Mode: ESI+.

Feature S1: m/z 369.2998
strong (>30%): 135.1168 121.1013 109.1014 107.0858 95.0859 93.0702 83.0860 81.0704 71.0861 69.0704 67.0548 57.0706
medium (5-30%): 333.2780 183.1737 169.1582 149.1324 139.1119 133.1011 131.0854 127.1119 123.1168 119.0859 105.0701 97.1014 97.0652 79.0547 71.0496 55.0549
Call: Fragments with one fitting formula: 149.1324 C11H17+, 139.1119 C9H15O+, 131.0854 C10H11+, 127.1119 C8H15O+, 119.0859 C9H11+, 109.1014 C8H13+, 107.0858 C8H11+, 105.0701 C8H9+, 97.1014 C7H13+, 97.0652 C6H9O+, 95.0859 C7H11+, 93.0702 C7H9+, 83.0860 C6H11+, 81.0704 C6H9+, 79.0547 C6H7+, 71.0861 C5H11+, 71.0496 C4H7O+, 69.0704 C5H9+, 67.0548 C5H7+. Formula: undetermined. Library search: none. It comes off at 4.2 min.

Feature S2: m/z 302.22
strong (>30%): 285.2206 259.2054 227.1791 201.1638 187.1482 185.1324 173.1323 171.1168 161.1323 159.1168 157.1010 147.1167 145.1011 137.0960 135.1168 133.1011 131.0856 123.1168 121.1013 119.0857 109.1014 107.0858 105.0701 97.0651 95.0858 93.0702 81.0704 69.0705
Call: Best ion formula, uncertain: C20H29O2+. The selected precursor is its M+1 isotope peak. Estimated probability 0.69. It comes off at 4.1 min.

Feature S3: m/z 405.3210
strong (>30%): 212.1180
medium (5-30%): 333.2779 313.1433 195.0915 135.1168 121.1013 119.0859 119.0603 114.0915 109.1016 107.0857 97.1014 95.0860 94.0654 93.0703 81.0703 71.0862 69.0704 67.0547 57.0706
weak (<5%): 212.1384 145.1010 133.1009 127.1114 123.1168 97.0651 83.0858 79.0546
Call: Fragments with one fitting formula: 119.0859 C9H11+, 119.0603 C7H7N2+, 114.0915 C6H12NO+, 109.1016 C8H13+, 107.0857 C8H11+, 97.1014 C7H13+, 95.0860 C7H11+, 94.0654 C6H8N+, 93.0703 C7H9+, 81.0703 C6H9+, 71.0862 C5H11+, 69.0704 C5H9+, 67.0547 C5H7+. Formula: undetermined. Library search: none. It comes off at 4.2 min.

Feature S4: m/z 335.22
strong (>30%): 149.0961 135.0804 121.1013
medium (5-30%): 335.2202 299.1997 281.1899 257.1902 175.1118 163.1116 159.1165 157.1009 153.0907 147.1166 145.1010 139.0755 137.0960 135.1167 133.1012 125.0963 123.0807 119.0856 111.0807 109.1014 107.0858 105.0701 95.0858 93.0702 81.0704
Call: Fragments with one fitting formula: 163.1116 C11H15O+, 149.0961 C10H13O+, 147.1166 C11H15+, 145.1010 C11H13+, 137.0960 C9H13O+, 135.0804 C9H11O+, 125.0963 C8H13O+, 123.0807 C8H11O+, 119.0856 C9H11+, 111.0807 C7H11O+, 109.1014 C8H13+, 107.0858 C8H11+, 105.0701 C8H9+, 95.0858 C7H11+, 93.0702 C7H9+, 81.0704 C6H9+. Formula: undetermined. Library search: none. It comes off at 4.1 min.

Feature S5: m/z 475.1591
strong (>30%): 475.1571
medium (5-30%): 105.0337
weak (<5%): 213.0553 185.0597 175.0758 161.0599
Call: Formula: undetermined. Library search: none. It comes off at 3.9 min.

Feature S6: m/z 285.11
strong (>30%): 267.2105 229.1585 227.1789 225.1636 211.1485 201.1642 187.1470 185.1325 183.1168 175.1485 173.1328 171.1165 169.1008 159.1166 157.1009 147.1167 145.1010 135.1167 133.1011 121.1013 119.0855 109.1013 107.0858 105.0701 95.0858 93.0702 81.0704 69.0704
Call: Fragments with one fitting formula: 173.1328 C13H17+, 159.1166 C12H15+, 147.1167 C11H15+, 145.1010 C11H13+, 119.0855 C9H11+, 109.1013 C8H13+, 107.0858 C8H11+, 105.0701 C8H9+, 95.0858 C7H11+, 93.0702 C7H9+, 81.0704 C6H9+, 69.0704 C5H9+. Formula: undetermined. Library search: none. It comes off at 4.2 min.

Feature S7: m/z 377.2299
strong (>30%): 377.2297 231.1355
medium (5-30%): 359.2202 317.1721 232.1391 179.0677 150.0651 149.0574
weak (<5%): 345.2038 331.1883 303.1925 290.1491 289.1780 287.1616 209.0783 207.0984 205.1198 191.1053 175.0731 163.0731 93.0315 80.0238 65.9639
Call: Formula: undetermined. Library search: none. It comes off at 4.0 min.

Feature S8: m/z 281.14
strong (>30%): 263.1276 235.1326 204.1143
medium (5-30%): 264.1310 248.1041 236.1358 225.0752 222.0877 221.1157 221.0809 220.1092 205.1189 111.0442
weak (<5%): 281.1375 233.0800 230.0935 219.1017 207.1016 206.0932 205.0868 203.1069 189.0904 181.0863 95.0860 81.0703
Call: Reads as calcium adduct ion (CaC9H25N2O5+). Estimated probability 0.52. It comes off at 4.0 min.

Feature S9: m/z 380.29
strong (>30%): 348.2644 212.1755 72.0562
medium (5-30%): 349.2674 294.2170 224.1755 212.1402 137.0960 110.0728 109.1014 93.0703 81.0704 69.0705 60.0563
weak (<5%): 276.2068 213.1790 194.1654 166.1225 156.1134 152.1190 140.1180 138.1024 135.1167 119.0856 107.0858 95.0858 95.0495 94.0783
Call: Fragments with one fitting formula: 137.0960 C9H13O+, 109.1014 C8H13+, 93.0703 C7H9+, 81.0704 C6H9+, 72.0562 C2H6N3+, 69.0705 C5H9+. Formula: undetermined. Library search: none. It comes off at 4.1 min.

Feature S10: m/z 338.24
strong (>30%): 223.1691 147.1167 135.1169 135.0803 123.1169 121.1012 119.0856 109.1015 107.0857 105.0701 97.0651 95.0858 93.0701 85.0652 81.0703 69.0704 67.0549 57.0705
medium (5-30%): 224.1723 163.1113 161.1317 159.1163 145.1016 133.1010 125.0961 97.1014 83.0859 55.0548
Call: C20H33O4+; most likely C20H32O4 as [M+H]+. No structure assigned. Class: Prenol lipids. The selected precursor is its M+1 isotope peak. Estimated probability 0.71. It comes off at 3.9 min.

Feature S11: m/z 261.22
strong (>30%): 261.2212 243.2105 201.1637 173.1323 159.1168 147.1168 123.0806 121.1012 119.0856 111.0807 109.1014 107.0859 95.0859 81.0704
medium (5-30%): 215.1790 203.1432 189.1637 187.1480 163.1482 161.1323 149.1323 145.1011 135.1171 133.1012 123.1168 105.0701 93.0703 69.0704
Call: Fragments with one fitting formula: 173.1323 C13H17+, 163.1482 C12H19+, 161.1323 C12H17+, 159.1168 C12H15+, 149.1323 C11H17+, 147.1168 C11H15+, 145.1011 C11H13+, 123.0806 C8H11O+, 119.0856 C9H11+, 111.0807 C7H11O+, 109.1014 C8H13+, 107.0859 C8H11+, 105.0701 C8H9+, 95.0859 C7H11+, 93.0703 C7H9+, 81.0704 C6H9+, 69.0704 C5H9+. Formula: undetermined. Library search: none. It comes off at 4.2 min.

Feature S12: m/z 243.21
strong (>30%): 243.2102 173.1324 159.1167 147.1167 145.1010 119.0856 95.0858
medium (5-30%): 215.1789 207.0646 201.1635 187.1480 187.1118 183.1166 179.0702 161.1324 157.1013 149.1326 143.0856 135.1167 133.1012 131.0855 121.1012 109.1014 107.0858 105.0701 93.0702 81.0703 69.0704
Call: Fragments with one fitting formula: 173.1324 C13H17+, 161.1324 C12H17+, 159.1167 C12H15+, 157.1013 C12H13+, 149.1326 C11H17+, 147.1167 C11H15+, 145.1010 C11H13+, 143.0856 C11H11+, 131.0855 C10H11+, 119.0856 C9H11+, 109.1014 C8H13+, 107.0858 C8H11+, 105.0701 C8H9+, 95.0858 C7H11+, 93.0702 C7H9+, 81.0703 C6H9+, 69.0704 C5H9+. Formula: undetermined. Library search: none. It comes off at 4.2 min.

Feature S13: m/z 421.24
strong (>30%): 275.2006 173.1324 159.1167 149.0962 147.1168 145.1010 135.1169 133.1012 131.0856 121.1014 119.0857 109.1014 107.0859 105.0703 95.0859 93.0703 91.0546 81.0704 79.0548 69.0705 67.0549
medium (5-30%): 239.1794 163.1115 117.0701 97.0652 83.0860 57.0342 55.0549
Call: Fragments with one fitting formula: 173.1324 C13H17+, 159.1167 C12H15+, 149.0962 C10H13O+, 147.1168 C11H15+, 145.1010 C11H13+, 131.0856 C10H11+, 119.0857 C9H11+, 117.0701 C9H9+, 109.1014 C8H13+, 107.0859 C8H11+, 105.0703 C8H9+, 97.0652 C6H9O+, 95.0859 C7H11+, 93.0703 C7H9+, 91.0546 C7H7+, 83.0860 C6H11+, 81.0704 C6H9+, 79.0548 C6H7+, 69.0705 C5H9+, 67.0549 C5H7+. Possible markers: 91.0546 (benzyl or tropylium). Formula: undetermined. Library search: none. It comes off at 4.1 min.

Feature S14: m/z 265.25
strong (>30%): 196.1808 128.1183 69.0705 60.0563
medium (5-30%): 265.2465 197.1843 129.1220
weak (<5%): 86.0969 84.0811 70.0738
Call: Formula: undetermined. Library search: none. It comes off at 4.1 min.

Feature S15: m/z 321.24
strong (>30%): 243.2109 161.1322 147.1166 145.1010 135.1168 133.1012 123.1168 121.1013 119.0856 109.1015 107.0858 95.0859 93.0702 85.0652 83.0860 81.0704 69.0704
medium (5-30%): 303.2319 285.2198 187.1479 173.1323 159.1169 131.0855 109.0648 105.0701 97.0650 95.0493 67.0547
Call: Fragments with one fitting formula: 119.0856 C9H11+, 109.1015 C8H13+, 109.0648 C7H9O+, 107.0858 C8H11+, 105.0701 C8H9+, 97.0650 C6H9O+, 95.0859 C7H11+, 95.0493 C6H7O+, 93.0702 C7H9+, 85.0652 C5H9O+, 83.0860 C6H11+, 81.0704 C6H9+, 69.0704 C5H9+, 67.0547 C5H7+. Formula: undetermined. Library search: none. It comes off at 3.9 min.

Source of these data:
Organism or sample type: Euphorbiaceae
Acquired on: Q-Exactive Plus
Preparation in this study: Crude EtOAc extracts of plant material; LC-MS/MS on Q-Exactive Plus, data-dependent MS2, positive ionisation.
Method: Q-Exactive Plus, ddMS2, positive mode
Material: plant crude extract
Extract: ethyl acetate
Setting: New Caledonia
Title: New Caledonian Euphorbiaceae part2
Repository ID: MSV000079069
